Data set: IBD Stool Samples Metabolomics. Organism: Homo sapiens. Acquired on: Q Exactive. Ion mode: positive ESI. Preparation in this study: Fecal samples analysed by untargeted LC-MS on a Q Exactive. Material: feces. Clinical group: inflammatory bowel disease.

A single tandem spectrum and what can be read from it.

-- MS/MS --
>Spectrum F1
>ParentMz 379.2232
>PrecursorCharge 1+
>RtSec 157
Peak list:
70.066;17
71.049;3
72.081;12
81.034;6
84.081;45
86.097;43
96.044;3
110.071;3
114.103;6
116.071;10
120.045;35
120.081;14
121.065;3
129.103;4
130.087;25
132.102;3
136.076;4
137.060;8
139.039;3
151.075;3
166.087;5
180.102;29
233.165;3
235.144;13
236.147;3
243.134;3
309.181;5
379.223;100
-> Ion C20H31N2O5+, likely [M+H]+ of C20H30N2O5; structure open. (p = 0.76).
Annotated peaks: 70.066 = C4H8N+; 71.049 = C4H7O+; 72.081 = C4H10N+; 81.034 = C5H5O+; 84.081 = C5H10N+; 86.097 = C5H12N+; 96.044 = C5H6NO+; 116.071 = C5H10NO2+; 120.045 = C7H6NO+; 120.081 = C8H10N+; 121.065 = C8H9O+; 129.103 = C6H13N2O+; 130.087 = C6H12NO2+; 132.102 = C6H14NO2+; 136.076 = C8H10NO+; 137.060 = C8H9O2+; 139.039 = C7H7O3+; 151.075 = C9H11O2+; 166.087 = C9H12NO2+; 180.102 = C10H14NO2+; 233.165 = C14H21N2O+; 235.144 = C13H19N2O2+; 243.134 = C11H19N2O4+; 309.181 = C16H25N2O4+ (loss of C4H6O); 379.223 = C20H31N2O5+ (precursor)
